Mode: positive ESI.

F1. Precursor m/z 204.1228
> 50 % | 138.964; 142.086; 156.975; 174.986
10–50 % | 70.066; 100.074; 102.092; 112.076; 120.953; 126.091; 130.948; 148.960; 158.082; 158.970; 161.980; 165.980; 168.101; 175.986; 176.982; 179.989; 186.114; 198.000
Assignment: The ion is C9H18NO4+. Much of the strong signal is not assigned to this ion. Elutes at 0.3 min.

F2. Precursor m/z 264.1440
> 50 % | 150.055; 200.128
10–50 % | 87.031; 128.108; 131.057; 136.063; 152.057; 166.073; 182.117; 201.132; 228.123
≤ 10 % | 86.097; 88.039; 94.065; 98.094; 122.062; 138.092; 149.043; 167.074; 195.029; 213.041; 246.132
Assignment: Likely formula C11H21NO6 ([M+H]+, ion C11H22NO6+). Class: Carboxylic acids and derivatives. This scan alone may not settle the call. Estimated probability 0.92. Elutes at 0.4 min.
Annotated peaks: 86.097 C5H12N+ | 88.039 C3H6NO2+ | 94.065 C6H8N+ | 138.092 C8H12NO+ | 150.055 C8H8NO2+ | 182.117 C10H16NO2+ | 200.128 C10H18NO3+ | 228.123 C11H18NO4+
Ranked candidates for C11H21NO6 [M+H]+: CC(C)CC(NCC(=O)C(O)C(O)CO)C(=O)O (0.17) | CC(C)CC(NCC1(O)OCC(O)C1O)C(=O)O (in silico) (0.15) | something else (0.68)

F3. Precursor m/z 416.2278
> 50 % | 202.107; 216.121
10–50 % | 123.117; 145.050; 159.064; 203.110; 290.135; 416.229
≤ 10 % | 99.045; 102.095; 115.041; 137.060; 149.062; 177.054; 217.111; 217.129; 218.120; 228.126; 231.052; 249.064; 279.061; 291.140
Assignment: Likely formula C20H33NO8 ([M+H]+, ion C20H34NO8+). This scan alone may not settle the call. Estimated probability 0.76. Elutes at 3.0 min.
Annotated peaks: 123.117 C9H15+ | 137.060 C8H9O2+ | 145.050 C6H9O4+ | 177.054 C10H9O3+ | 202.107 C9H16NO4+ | 416.229 precursor
Ranked candidates for C20H33NO8 [M+H]+: COC(=O)CCC(=O)OCCN1C(C)(C)CC(OC(=O)CCC(=O)O)CC1(C)C (in silico) (0.10) | something else (0.90)

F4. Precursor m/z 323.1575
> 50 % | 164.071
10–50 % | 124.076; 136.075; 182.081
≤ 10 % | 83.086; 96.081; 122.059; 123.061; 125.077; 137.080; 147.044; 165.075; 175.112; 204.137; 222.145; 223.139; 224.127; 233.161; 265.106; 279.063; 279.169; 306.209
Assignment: By mass alone: 136.075 C8H10NO+, 124.076 C7H10NO+. Elutes at 3.2 min.

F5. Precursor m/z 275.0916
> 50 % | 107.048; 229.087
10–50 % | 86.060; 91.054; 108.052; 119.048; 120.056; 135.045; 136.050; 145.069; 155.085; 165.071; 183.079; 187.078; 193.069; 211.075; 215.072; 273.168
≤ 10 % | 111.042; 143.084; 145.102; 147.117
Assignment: Tentative composition C15H15O5+. Another ion of the same compound would help confirm this. Elutes at 3.3 min.

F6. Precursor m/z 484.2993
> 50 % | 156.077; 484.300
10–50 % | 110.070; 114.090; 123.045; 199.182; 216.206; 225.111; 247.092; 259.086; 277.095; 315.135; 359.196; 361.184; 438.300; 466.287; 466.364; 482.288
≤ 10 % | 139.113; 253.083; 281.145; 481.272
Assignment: Precursor loses H2O to 466.287. By mass alone: 156.077 C6H10N3O2+, 123.045 C7H7O2+. Elutes at 4.0 min.

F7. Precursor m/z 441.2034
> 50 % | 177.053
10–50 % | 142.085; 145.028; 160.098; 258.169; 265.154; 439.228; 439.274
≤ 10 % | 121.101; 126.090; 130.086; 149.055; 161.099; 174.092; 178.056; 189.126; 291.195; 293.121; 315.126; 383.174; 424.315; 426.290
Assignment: Tentative composition C24H29N2O6+. Elutes at 4.1 min.

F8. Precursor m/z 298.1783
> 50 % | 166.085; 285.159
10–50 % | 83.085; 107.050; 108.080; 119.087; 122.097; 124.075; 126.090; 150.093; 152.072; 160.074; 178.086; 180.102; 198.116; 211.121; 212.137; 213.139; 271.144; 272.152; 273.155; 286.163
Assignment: By mass alone: 122.097 C8H12N+, 108.080 C7H10N+, 83.085 C6H11+. Elutes at 4.2 min.

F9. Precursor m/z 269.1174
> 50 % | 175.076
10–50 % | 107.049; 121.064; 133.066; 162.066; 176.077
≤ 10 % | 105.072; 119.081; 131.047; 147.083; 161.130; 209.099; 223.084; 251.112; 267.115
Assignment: Likely formula C17H16O3 ([M+H]+, ion C17H17O3+). This scan alone may not settle the call. Estimated probability 0.70. Elutes at 4.4 min.
Annotated peaks: 107.049 C7H7O+ | 121.064 C8H9O+ | 175.076 C11H11O2+
Ranked candidates for C17H18O4 [M+H-H2O]+: Diphenolic acid, CC(CCC(=O)O)(c1ccc(O)cc1)c1ccc(O)cc1 (0.19) | something else (0.81)

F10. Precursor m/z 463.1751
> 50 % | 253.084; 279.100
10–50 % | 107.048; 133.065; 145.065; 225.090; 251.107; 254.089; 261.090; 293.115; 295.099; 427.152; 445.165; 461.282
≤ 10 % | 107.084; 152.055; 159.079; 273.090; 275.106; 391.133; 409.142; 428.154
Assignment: The ion is C27H27O7+. Elutes at 4.5 min.

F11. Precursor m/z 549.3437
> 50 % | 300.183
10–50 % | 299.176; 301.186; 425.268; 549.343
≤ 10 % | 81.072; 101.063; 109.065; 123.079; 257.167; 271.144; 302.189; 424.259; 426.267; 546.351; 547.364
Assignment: Candidate ion formulas, none certain: C32H45N4O4+, score 0.15. Elutes at 4.6 min.

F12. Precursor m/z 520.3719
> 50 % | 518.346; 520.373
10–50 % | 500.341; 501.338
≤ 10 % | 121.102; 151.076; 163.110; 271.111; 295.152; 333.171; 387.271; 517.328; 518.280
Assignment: Tentative composition C27H51N3NaO5+. Another ion of the same compound would help confirm this. Much of the strong signal is not assigned to this ion. Elutes at 5.2 min.

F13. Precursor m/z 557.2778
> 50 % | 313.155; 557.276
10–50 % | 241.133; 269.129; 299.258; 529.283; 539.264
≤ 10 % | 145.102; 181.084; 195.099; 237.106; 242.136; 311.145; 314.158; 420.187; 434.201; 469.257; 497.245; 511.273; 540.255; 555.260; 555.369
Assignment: Likely formula C32H36N4O5 ([M+H]+, ion C32H37N4O5+). This scan alone may not settle the call. Estimated probability 0.71. Elutes at 5.9 min.
Annotated peaks: 181.084 C8H11N3O2+• | 195.099 C9H13N3O2+• | 241.133 C15H17N2O+ | 269.129 C16H17N2O2+ | 313.155 C18H21N2O3+ | 539.264 C32H35N4O4+ | 557.276 precursor

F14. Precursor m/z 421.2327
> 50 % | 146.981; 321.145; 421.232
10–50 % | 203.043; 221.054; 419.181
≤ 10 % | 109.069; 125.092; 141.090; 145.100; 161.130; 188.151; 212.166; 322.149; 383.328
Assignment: Likely formula C18H39O7P ([M+Na]+, ion C18H39NaO7P+). Elutes at 6.7 min.

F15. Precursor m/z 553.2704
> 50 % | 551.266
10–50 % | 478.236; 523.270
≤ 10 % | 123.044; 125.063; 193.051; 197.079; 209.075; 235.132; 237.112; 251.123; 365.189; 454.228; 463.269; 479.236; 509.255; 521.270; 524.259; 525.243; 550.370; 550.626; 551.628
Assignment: Precursor loses C2H5NO2 to 478.236. By mass alone: 123.044 C7H7O2+. Elutes at 7.6 min.

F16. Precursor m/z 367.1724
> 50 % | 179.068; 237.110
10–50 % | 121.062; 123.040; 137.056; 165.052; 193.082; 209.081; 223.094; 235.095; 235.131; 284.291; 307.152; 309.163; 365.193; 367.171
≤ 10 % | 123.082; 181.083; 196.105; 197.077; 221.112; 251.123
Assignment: Likely formula C17H28O7 ([M+Na]+, ion C17H28NaO7+). This scan alone may not settle the call. Estimated probability 0.78. Elutes at 9.6 min.
Annotated peaks: 121.062 C6H10NaO+ | 165.052 C7H10NaO3+ | 179.068 C8H12NaO3+ | 181.083 C8H14NaO3+ | 209.081 C11H13O4+ | 223.094 C10H16NaO4+ | 235.131 C12H20NaO3+ | 237.110 C11H18NaO4+ | 307.152 C15H24NaO5+ | 367.171 precursor

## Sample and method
Organism: Ceratotherium simum simum
Mass spectrometer: maXis
Preparation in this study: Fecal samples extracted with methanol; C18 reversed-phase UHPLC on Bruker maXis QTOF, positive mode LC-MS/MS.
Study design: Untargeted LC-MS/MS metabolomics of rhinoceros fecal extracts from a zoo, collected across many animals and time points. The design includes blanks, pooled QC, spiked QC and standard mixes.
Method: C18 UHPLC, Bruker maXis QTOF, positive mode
Extract: methanol
Material: feces
Title: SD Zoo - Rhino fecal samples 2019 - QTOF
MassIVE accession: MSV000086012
